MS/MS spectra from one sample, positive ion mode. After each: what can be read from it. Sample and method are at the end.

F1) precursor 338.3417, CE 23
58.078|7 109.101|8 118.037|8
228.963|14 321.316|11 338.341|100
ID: Ion formula probably C22H44NO+. Observed at 22.3 min.

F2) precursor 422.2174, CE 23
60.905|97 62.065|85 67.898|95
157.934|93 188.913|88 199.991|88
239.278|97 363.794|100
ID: Ion formula probably C22H32NO7+. This scan alone may not settle the call. Much of the strong signal is not assigned to this ion. Observed at 22.3 min.

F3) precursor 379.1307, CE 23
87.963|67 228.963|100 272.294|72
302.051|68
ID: Ion formula probably C21H24KO4+. This ion alone may not settle the call. Much of the strong signal is not assigned to this ion. Observed at 22.3 min.

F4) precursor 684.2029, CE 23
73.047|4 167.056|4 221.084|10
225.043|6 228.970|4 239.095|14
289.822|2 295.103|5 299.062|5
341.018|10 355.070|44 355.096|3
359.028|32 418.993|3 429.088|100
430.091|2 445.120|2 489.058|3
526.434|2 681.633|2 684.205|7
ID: Likely siloxane background ion. (p = 0.95). Observed at 22.3 min.

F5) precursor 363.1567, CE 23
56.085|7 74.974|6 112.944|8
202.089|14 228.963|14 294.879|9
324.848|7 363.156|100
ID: Composition C21H24NaO4+; not identified further. This ion alone may not settle the call. Observed at 22.3 min.

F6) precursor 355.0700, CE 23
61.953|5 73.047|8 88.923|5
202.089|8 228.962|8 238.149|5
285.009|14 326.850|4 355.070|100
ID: Likely siloxane background ion. This scan alone may not settle the call. (p = 0.93). Observed at 22.3 min.

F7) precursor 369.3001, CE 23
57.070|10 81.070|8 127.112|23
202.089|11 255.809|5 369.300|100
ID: Ion formula probably C22H41O4+. (p = 0.89). Observed at 22.3 min.
Ranked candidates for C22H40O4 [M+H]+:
[2-(2-propylpentanoyloxy)cyclohexyl] 2-propylpentanoate, CCCC(CCC)C(=O)OC1CCCCC1OC(=O)C(CCC)CCC, p=0.16
(3-octanoyloxycyclohexyl) octanoate, CCCCCCCC(=O)OC1CCCC(OC(=O)CCCCCCC)C1, p=0.08
[2-(2-methylheptanoyloxy)cyclohexyl] 2-methylheptanoate, CCCCCC(C)C(=O)OC1CCCCC1OC(=O)C(C)CCCCC, p=0.08
[3-(2-ethylhexanoyloxy)cyclohexyl] 2-ethylhexanoate, CCCCC(CC)C(=O)OC1CCCC(OC(=O)C(CC)CCCC)C1, p=0.07
[2-(2-ethylhexanoyloxy)cyclohexyl] 2-ethylhexanoate, CCCCC(CC)C(=O)OC1CCCCC1OC(=O)C(CC)CCCC, p=0.07
something else, p=0.54
Peak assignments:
57.070 C4H9+
81.070 C6H9+
127.112 C8H15O+
369.300 C22H41O4+ (precursor)

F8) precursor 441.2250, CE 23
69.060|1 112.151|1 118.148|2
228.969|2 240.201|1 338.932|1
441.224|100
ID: Ion formula probably C24H34NaO6+. This scan alone may not settle the call. Observed at 22.3 min.

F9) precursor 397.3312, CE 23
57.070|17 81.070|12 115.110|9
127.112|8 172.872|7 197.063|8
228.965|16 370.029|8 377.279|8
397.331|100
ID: Ion formula probably C24H45O4+. Observed at 22.3 min.

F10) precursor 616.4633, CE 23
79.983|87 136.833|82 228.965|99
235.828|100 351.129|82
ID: Ion formula probably C30H66NO11+. This scan alone may not settle the call. Much of the strong signal is not assigned to this ion. Observed at 22.3 min.

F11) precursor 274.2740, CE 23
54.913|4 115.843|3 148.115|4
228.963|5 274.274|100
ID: Ion formula probably C16H36NO2+. Observed at 22.4 min.

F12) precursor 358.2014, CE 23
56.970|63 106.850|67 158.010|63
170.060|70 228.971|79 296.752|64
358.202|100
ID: Composition C21H28NO4+; not identified further. This scan alone may not settle the call. Observed at 22.4 min.

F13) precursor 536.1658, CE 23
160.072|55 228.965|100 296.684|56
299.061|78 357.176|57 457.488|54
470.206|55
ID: Likely siloxane background ion. This scan alone may not settle the call. (p = 0.93). Observed at 22.4 min.

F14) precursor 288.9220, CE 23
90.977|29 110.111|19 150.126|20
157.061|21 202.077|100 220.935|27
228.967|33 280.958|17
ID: Likely inorganic or metal-containing ion. (p = 0.80). Observed at 22.4 min.

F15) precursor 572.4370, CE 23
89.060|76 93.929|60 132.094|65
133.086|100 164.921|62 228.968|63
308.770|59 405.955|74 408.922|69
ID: Ion formula probably C28H62NO10+. This scan alone may not settle the call. Much of the strong signal is not assigned to this ion. Observed at 22.4 min.

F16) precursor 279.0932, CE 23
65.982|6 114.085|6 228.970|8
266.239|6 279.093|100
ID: Ion formula probably C8H15N4O7+. Observed at 22.4 min.

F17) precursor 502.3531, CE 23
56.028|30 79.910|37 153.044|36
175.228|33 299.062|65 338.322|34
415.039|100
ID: Likely siloxane background ion. This scan alone may not settle the call. (p = 0.93). Observed at 22.4 min.

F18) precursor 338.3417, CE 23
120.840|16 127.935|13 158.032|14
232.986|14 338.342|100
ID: Composition C22H44NO+; not identified further. This scan alone may not settle the call. Observed at 22.5 min.

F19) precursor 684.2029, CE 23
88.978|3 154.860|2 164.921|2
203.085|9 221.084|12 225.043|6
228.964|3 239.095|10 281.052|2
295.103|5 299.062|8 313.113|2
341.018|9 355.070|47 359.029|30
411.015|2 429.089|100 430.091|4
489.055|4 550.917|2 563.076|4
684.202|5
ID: Likely siloxane background ion. (p = 0.95). Observed at 22.5 min.

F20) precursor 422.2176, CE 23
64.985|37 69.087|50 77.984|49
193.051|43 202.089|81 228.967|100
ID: Ion formula probably C22H32NO7+. This scan alone may not settle the call. Much of the strong signal is not assigned to this ion. Observed at 22.5 min.

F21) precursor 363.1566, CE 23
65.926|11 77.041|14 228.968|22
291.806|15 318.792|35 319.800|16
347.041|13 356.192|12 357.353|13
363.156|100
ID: Ion formula probably C21H24NaO4+. This ion alone may not settle the call. Much of the strong signal is not assigned to this ion. Observed at 22.5 min.

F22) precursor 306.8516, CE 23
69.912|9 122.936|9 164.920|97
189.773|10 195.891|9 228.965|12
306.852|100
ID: Likely inorganic or metal-containing ion. (p = 0.65). Observed at 22.5 min.

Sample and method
Sample origin: Homo sapiens
MS platform: Thermo Orbitrap Exploris 240
Study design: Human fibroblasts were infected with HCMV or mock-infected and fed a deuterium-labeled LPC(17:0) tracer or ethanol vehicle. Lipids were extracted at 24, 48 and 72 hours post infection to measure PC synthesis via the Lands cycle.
Treatment: mock infection
Material: cultured fibroblast cells
Time: 48 hours post infection
Strain: HFF-hTERT fibroblasts
Run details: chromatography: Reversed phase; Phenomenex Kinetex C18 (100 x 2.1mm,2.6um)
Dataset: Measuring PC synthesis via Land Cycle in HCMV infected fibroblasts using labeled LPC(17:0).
